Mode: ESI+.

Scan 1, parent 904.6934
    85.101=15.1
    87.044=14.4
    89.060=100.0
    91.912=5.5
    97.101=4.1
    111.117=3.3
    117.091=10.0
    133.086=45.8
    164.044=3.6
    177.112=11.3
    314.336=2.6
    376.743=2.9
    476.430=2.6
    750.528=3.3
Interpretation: Ion C46H98NO15+, likely [M+NH4]+ of C46H94O15; structure open. Likely class: Organooxygen compounds. It comes off at 12.4 min.
Possible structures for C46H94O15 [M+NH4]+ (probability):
0.48 CCCCCCCCCCCCCCCCCCOCCOCCOCCOCCOCCOCCOCCOCCOCCOCCOCCOCCOCCOCCO
0.52 none of these
Annotated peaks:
85.101: C6H13+
87.044: C4H7O2+
89.060: C4H9O2+
97.101: C7H13+
117.091: C6H13O2+
133.086: C6H13O3+
177.112: C8H17O4+

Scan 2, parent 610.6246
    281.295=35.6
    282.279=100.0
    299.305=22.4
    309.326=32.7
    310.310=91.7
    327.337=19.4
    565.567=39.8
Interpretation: Neutral losses: C2H7N to 565.567. Candidate ion formulas, none certain: C38H80N3O2+, score 0.80. Top candidate: [M+H]+ of C38H79N3O2. If C38H80N3O2+: fragments: 565.567 C36H73N2O2+, 327.337 C20H43N2O+, 310.310 C20H40NO+, 309.326 C20H41N2+, 299.305 C18H39N2O+, 282.279 C18H36NO+, 281.295 C18H37N2+. It comes off at 12.6 min.

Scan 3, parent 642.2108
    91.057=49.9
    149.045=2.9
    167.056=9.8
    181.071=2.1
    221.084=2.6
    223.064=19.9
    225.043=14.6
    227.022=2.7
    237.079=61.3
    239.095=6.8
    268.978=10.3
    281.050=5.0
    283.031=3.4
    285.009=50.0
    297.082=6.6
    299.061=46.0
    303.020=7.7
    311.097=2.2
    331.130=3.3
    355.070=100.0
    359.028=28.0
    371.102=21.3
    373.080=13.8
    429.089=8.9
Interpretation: Reads as siloxane background ion. It comes off at 12.4 min.

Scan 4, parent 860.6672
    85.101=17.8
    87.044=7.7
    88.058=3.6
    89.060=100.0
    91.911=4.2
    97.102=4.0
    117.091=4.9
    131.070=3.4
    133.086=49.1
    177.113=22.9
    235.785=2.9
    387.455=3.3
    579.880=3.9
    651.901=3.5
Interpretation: [M+NH4]+ of C44H90O14; a weak lead is CCCCCCCCCCCCCCCCCCOCCOCCOCCOCCOCCOCCOCCOCCOCCOCCOCCOCCOCCO or something close to it. Likely class: Organooxygen compounds. It comes off at 12.5 min.
Possible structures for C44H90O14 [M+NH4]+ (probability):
0.60 CCCCCCCCCCCCCCCCCCOCCOCCOCCOCCOCCOCCOCCOCCOCCOCCOCCOCCOCCO
0.40 none of these
Annotated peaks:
85.101: C6H13+
87.044: C4H7O2+
89.060: C4H9O2+
97.102: C7H13+
117.091: C6H13O2+
133.086: C6H13O3+
177.113: C8H17O4+

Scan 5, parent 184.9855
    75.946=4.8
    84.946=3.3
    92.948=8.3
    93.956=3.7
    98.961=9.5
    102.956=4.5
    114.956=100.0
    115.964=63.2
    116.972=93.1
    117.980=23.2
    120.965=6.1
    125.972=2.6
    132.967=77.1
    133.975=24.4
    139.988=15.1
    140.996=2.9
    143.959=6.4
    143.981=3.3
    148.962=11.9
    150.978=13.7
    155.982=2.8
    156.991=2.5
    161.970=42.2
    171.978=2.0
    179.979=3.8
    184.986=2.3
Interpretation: Reads as inorganic or metal-containing ion. It comes off at 12.4 min.

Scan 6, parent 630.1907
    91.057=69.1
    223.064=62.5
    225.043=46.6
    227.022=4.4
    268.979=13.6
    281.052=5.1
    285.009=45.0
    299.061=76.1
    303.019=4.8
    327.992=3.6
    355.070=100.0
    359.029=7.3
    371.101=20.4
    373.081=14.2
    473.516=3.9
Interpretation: Reads as siloxane background ion. It comes off at 12.1 min.

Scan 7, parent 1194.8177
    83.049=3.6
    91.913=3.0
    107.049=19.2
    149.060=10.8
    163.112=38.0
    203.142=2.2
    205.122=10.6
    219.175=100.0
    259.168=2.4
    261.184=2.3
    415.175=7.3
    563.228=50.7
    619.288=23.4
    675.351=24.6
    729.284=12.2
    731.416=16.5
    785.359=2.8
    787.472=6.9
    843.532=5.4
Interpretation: [M+NH4]+ of C73H108O12, probably Antioxidant 1010, CC(C)(C)c1cc(CCC(=O)OCC(COC(=O)CCc2cc(C(C)(C)C)c(O)c(C(C)(C)C)c2)(COC(=O)CCc2cc(C(C)(C)C)c(O)c(C(C)(C)C)c2)COC(=O)CCc2cc(C(C)(C)C)c(O)c(C(C)(C)C)c2)cc(C(C)(C)C)c1O. It comes off at 12.1 min.
Possible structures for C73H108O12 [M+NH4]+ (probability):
0.85 Antioxidant 1010, CC(C)(C)c1cc(CCC(=O)OCC(COC(=O)CCc2cc(C(C)(C)C)c(O)c(C(C)(C)C)c2)(COC(=O)CCc2cc(C(C)(C)C)c(O)c(C(C)(C)C)c2)COC(=O)CCc2cc(C(C)(C)C)c(O)c(C(C)(C)C)c2)cc(C(C)(C)C)c1O
0.15 none of these
Annotated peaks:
107.049: C7H7O+ hydroxybenzyl
149.060: C9H9O2+
163.112: C11H15O+
205.122: C13H17O2+
219.175: C15H23O+ from *Cc1cc(C(C)(C)C)c(O)c(C(C)(C)C)c1
415.175: C23H27O7+
675.351: C40H51O9+
731.416: C44H59O9+

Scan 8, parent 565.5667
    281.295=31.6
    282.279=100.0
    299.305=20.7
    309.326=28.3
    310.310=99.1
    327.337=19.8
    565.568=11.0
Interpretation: [M+H]+ of C36H72N2O2; probably N-[2-(hexadecanoylamino)ethyl]octadecanamide, CCCCCCCCCCCCCCCCCC(=O)NCCNC(=O)CCCCCCCCCCCCCCC or a near isomer. Likely class: Fatty Acyls. It comes off at 12.5 min.
Possible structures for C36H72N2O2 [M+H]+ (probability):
0.73 N-[2-(hexadecanoylamino)ethyl]octadecanamide, CCCCCCCCCCCCCCCCCC(=O)NCCNC(=O)CCCCCCCCCCCCCCC
0.27 none of these
Annotated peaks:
281.295: C18H37N2+
282.279: C18H36NO+
299.305: C18H39N2O+
309.326: C20H41N2+
310.310: C20H40NO+
327.337: C20H43N2O+
565.568: precursor

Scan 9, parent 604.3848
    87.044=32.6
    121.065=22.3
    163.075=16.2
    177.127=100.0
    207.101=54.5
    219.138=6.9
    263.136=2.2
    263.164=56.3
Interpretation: [M+NH4]+ of C34H50O8, probably Cc1cc(CCC(=O)OCCOCCOCCOC(=O)CCc2cc(C)c(O)c(C(C)(C)C)c2)cc(C(C)(C)C)c1O. Likely class: Benzene and substituted derivatives. It comes off at 12.2 min.
Possible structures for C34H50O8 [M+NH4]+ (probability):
0.85 Cc1cc(CCC(=O)OCCOCCOCCOC(=O)CCc2cc(C)c(O)c(C(C)(C)C)c2)cc(C(C)(C)C)c1O
0.15 none of these
Annotated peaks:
87.044: C4H7O2+
121.065: C8H9O+
163.075: C10H11O2+
177.127: C12H17O+ from *Cc1cc(C)c(O)c(C(C)(C)C)c1
207.101: C12H15O3+
219.138: C14H19O2+ from *C(=O)CCc1cc(C)c(O)c(C(C)(C)C)c1
263.164: C16H23O3+ from *CCOC(=O)CCc1cc(C)c(O)c(C(C)(C)C)c1

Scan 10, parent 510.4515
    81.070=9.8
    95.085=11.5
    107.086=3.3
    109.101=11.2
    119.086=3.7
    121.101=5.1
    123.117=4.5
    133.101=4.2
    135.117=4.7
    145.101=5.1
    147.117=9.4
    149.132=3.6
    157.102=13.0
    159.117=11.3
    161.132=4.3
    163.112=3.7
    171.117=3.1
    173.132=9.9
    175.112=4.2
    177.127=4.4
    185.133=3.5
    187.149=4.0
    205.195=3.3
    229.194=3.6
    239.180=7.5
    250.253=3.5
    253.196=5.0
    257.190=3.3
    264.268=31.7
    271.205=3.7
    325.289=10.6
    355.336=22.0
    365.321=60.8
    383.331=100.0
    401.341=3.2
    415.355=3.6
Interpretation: By mass alone: 173.132 C13H17+, 159.117 C12H15+, 157.102 C12H13+, 147.117 C11H15+, 145.101 C11H13+, 121.101 C9H13+, 109.101 C8H13+, 95.085 C7H11+, 81.070 C6H9+. Candidate ion formulas, none certain: C31H60NO4+, score 0.14. It comes off at 12.1 min.

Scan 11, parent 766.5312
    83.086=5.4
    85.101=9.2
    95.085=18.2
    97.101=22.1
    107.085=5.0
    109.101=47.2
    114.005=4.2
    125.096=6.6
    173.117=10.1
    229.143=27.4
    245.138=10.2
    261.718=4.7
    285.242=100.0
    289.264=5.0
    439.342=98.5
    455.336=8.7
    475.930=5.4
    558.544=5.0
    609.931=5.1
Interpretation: Ion C39H76NO13+, likely [M+NH4]+ of C39H72O13; structure open. It comes off at 12.1 min.
Annotated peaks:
83.086: C6H11+
85.101: C6H13+
95.085: C7H11+
97.101: C7H13+
107.085: C8H11+
109.101: C8H13+
125.096: C8H13O+
173.117: C9H17O3+
229.143: C12H21O4+
245.138: C12H21O5+
285.242: C17H33O3+
439.342: C26H47O5+
455.336: C26H47O6+
558.544: C34H72NO4+

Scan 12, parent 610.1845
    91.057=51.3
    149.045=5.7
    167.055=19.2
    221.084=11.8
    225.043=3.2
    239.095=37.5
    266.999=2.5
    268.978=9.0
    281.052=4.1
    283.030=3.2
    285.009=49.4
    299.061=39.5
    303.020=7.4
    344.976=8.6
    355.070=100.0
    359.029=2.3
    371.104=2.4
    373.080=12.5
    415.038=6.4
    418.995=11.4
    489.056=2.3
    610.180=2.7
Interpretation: Reads as siloxane background ion. It comes off at 12.2 min.

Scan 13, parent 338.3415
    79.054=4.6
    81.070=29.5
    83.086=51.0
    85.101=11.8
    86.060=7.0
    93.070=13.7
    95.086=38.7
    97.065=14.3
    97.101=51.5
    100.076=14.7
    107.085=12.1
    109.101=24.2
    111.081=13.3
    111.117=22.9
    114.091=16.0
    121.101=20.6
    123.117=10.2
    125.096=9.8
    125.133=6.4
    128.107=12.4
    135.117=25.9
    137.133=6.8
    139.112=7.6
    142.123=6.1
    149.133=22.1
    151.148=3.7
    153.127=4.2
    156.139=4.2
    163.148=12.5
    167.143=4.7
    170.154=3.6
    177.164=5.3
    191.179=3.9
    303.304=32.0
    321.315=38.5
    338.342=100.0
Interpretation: Ion C22H44NO+, likely [M+H]+ of C22H43NO; structure open. Likely class: Fatty Acyls. It comes off at 12.4 min.
Annotated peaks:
79.054: C6H7+
81.070: C6H9+
83.086: C6H11+
85.101: C6H13+
86.060: C4H8NO+
93.070: C7H9+
95.086: C7H11+
97.065: C6H9O+
97.101: C7H13+
100.076: C5H10NO+
107.085: C8H11+
109.101: C8H13+
111.081: C7H11O+
111.117: C8H15+
114.091: C6H12NO+
121.101: C9H13+
123.117: C9H15+
125.096: C8H13O+
125.133: C9H17+
128.107: C7H14NO+
135.117: C10H15+
137.133: C10H17+
139.112: C9H15O+
142.123: C8H16NO+
149.133: C11H17+
151.148: C11H19+
153.127: C10H17O+
156.139: C9H18NO+
163.148: C12H19+
167.143: C11H19O+
170.154: C10H20NO+
177.164: C13H21+
303.304: C22H39+
321.315: C22H41O+
338.342: precursor

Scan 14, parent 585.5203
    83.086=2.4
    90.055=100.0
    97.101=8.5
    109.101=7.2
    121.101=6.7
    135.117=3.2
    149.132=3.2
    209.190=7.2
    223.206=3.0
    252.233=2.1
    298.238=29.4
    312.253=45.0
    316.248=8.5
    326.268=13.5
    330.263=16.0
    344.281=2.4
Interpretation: [M+NH4]+ of C34H65NO5; a weak lead is CCCCCCCCCCCCCC(CC(=O)NCC(=O)O)OC(=O)CCCCCCCCCCCCC(C)C or something close to it. Likely class: Carboxylic acids and derivatives. It comes off at 12.3 min.
Annotated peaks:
90.055: C3H8NO2+
97.101: C7H13+
109.101: C8H13+
121.101: C9H13+
209.190: C14H25O+
298.238: C17H32NO3+
312.253: C18H34NO3+
316.248: C17H34NO4+
326.268: C19H36NO3+
330.263: C18H36NO4+

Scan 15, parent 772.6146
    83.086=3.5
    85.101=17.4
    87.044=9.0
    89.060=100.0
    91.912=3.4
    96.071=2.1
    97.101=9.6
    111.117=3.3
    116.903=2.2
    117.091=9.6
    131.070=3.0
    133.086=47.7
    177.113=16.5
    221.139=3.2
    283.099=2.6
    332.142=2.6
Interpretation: [M+NH4]+ of C40H82O12; probably CCCCCCCCCCCCCCCCCCOCCOCCOCCOCCOCCOCCOCCOCCOCCOCCOCCO or a near isomer. Likely class: Organooxygen compounds. It comes off at 12.5 min.
Possible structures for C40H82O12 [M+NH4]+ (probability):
0.71 CCCCCCCCCCCCCCCCCCOCCOCCOCCOCCOCCOCCOCCOCCOCCOCCOCCO
0.29 none of these
Annotated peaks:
85.101: C6H13+
87.044: C4H7O2+
89.060: C4H9O2+
97.101: C7H13+
117.091: C6H13O2+
133.086: C6H13O3+
177.113: C8H17O4+

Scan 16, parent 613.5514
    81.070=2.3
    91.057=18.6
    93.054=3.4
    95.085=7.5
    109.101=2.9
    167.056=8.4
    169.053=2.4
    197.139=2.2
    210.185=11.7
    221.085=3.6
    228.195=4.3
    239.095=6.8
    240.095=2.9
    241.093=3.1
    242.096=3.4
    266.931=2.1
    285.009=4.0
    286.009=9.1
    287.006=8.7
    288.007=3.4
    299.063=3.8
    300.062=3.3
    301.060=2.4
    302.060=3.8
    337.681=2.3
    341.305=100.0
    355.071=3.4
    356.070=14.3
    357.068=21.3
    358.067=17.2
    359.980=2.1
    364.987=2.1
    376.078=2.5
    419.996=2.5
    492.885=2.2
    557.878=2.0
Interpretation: Ion C36H73N2O5+, likely [M+NH4]+ of C36H69NO5; structure open. Likely class: Carboxylic acids and derivatives. A better scan would help confirm this. It comes off at 12.1 min.
Annotated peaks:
95.085: C7H11+
210.185: C13H24NO+
228.195: C13H26NO2+
341.305: C21H41O3+

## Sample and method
Source given for the study: environmental samples
MS platform: Q Exactive
Preparation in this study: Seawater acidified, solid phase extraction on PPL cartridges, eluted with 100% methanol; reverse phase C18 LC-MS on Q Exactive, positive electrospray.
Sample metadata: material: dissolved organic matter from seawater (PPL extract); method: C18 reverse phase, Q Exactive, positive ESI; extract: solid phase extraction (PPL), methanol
Study: Lab ETNP 2017 and 2018
Repository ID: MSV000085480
